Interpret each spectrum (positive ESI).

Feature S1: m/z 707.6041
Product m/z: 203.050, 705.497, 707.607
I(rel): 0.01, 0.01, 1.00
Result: Ion formula probably C44H84ClN2S+. This scan alone may not settle the call. RT 663 s.

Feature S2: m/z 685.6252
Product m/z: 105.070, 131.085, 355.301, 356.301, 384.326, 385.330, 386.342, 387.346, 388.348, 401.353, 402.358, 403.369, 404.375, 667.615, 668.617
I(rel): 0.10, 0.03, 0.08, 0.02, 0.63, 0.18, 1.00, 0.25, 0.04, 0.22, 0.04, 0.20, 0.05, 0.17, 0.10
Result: Ion formula probably C44H81N2O3+. (p = 0.59). RT 664 s.
Peaks:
- 105.070: C8H9+
- 355.301: C25H39O+
- 384.326: C26H42NO+
- 386.342: C26H44NO+
- 401.353: C26H45N2O+
- 403.369: C26H47N2O+
- 667.615: C44H79N2O2+ loss of H2O
Structure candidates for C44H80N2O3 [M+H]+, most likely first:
- 0.26 CCCCCCCCCCCCCCCCCC(=O)NCc1cccc(CNC(=O)CCCCCCCCCCC(O)CCCCCC)c1
- 0.74 other

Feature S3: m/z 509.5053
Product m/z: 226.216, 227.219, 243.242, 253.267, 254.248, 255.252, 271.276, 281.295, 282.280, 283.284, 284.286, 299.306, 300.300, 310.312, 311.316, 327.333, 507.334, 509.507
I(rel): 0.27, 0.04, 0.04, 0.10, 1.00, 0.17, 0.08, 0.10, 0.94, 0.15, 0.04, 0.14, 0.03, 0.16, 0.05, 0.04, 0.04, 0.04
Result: [M+H]+ of C32H64N2O2; a weak lead is N-[2-(tetradecanoylamino)ethyl]hexadecanamide, CCCCCCCCCCCCCCCC(=O)NCCNC(=O)CCCCCCCCCCCCC or something close to it. (p = 0.50). RT 671 s.
Peaks:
- 226.216: C14H28NO+
- 254.248: C16H32NO+
- 271.276: C16H35N2O+
- 281.295: C18H37N2+
- 282.280: C18H36NO+
- 299.306: C18H39N2O+
- 310.312: C20H40NO+ loss of C12H25NO
- 509.507: precursor
Structure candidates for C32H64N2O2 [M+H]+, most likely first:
- 0.50 N-[2-(tetradecanoylamino)ethyl]hexadecanamide, CCCCCCCCCCCCCCCC(=O)NCCNC(=O)CCCCCCCCCCCCC
- 0.50 other

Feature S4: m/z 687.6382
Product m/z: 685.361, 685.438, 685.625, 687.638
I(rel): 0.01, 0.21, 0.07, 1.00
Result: Ion formula C42H84N2NaO3+; adduct and structure open. This ion alone may not settle the call. RT 679 s.

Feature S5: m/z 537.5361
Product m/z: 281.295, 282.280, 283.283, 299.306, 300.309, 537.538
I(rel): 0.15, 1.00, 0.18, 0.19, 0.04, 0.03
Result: [M+H]+ of C34H68N2O2; a weak lead is N-[2-(hexadecanoylamino)ethyl]hexadecanamide, CCCCCCCCCCCCCCCC(=O)NCCNC(=O)CCCCCCCCCCCCCCC or something close to it. Likely class: Fatty Acyls. (p = 0.68). RT 718 s.
Peaks:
- 281.295: C18H37N2+
- 282.280: C18H36NO+
- 299.306: C18H39N2O+
- 537.538: precursor
Structure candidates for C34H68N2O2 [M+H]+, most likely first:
- 0.68 N-[2-(hexadecanoylamino)ethyl]hexadecanamide, CCCCCCCCCCCCCCCC(=O)NCCNC(=O)CCCCCCCCCCCCCCC
- 0.32 other

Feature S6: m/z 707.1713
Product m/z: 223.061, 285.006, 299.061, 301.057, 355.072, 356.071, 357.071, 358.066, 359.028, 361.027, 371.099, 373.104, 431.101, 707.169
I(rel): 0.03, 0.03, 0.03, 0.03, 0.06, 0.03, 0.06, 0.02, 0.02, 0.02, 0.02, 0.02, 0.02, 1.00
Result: Likely siloxane background ion. This scan alone may not settle the call. (p = 0.93). RT 600 s.

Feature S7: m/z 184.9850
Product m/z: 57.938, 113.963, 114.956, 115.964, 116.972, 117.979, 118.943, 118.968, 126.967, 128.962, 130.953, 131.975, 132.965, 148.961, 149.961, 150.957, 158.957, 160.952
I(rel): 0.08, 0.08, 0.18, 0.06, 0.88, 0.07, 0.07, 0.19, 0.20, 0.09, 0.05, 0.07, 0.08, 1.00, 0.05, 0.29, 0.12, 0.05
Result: Likely inorganic or metal-containing ion. (p = 0.80). RT 794 s.

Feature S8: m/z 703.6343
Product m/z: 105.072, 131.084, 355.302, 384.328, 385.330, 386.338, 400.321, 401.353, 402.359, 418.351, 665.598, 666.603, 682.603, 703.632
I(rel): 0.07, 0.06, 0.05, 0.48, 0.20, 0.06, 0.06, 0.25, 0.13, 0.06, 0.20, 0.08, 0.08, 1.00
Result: Ion formula C42H84N2NaO4+; adduct and structure open. This ion alone may not settle the call. RT 579 s.

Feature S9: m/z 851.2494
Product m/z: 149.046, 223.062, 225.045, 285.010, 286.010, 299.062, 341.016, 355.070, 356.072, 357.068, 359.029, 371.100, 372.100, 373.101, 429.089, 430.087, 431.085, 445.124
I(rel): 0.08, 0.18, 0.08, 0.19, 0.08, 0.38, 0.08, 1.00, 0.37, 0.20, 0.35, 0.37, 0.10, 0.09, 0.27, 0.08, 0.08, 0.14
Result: Likely siloxane background ion. (p = 0.95). RT 657 s.

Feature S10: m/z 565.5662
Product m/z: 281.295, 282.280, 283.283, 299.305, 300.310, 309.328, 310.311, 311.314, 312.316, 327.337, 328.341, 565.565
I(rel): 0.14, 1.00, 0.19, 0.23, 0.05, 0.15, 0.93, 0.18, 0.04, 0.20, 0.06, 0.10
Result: [M+H]+ of C36H72N2O2; a weak lead is N-[2-(hexadecanoylamino)ethyl]octadecanamide, CCCCCCCCCCCCCCCCCC(=O)NCCNC(=O)CCCCCCCCCCCCCCC or something close to it. Likely class: Fatty Acyls. (p = 0.52). RT 611 s.
Peaks:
- 281.295: C18H37N2+
- 282.280: C18H36NO+
- 299.305: C18H39N2O+
- 309.328: C20H41N2+
- 310.311: C20H40NO+
- 327.337: C20H43N2O+
- 565.565: precursor
Structure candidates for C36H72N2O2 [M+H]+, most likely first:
- 0.43 N-[2-(hexadecanoylamino)ethyl]octadecanamide, CCCCCCCCCCCCCCCCCC(=O)NCCNC(=O)CCCCCCCCCCCCCCC
- 0.57 other

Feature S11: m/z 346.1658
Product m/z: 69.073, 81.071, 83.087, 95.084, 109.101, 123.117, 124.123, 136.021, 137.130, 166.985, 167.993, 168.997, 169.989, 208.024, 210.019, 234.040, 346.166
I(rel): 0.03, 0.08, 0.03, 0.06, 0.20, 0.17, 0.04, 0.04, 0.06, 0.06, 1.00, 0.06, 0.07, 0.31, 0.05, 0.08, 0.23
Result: Ion formula probably C19H24NO5+. This spectrum alone may not be enough to confirm it. (p = 0.72). RT 585 s.
Peaks:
- 109.101: C8H13+
- 123.117: C9H15+
- 208.024: C9H6NO5+ loss of C10H18
- 234.040: C11H8NO5+ loss of C8H16
- 346.166: precursor

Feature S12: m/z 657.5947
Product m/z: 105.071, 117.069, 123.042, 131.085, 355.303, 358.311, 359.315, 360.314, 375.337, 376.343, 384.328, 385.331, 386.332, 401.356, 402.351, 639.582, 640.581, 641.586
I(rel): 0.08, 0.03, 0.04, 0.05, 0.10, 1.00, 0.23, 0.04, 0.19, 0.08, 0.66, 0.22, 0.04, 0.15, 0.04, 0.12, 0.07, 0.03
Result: Ion formula probably C42H77N2O3+. (p = 0.61). RT 632 s.
Peaks:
- 105.071: C8H9+
- 131.085: C10H11+
- 358.311: C24H40NO+
- 375.337: C24H43N2O+
- 384.328: C26H42NO+
- 639.582: C42H75N2O2+ loss of H2O

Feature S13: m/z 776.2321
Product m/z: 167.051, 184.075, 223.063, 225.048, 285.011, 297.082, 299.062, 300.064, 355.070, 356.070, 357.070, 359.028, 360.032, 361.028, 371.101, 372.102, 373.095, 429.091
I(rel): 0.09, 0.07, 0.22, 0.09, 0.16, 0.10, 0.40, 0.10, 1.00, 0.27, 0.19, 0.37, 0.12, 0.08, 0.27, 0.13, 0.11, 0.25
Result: Likely siloxane background ion. (p = 0.95). RT 629 s.

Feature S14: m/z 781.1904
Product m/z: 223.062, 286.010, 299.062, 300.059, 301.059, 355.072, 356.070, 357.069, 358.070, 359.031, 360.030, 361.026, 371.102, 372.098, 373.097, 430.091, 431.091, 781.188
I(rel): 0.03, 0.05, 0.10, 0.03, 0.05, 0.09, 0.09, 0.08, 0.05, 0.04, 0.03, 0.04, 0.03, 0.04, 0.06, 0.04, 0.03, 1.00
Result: Likely siloxane background ion. This scan alone may not settle the call. (p = 0.93). RT 628 s.

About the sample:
Instrument: maXis
Preparation in this study: Standard ethanol extraction; C18 reversed-phase UHPLC; Bruker maXis Impact QTOF, positive mode data-dependent MS/MS.
Run details: method: C18 UHPLC, positive mode, maXis Impact; run type: standard; material: standard mix
Dataset: GFOP - Food - Beverage - plate28 beverage
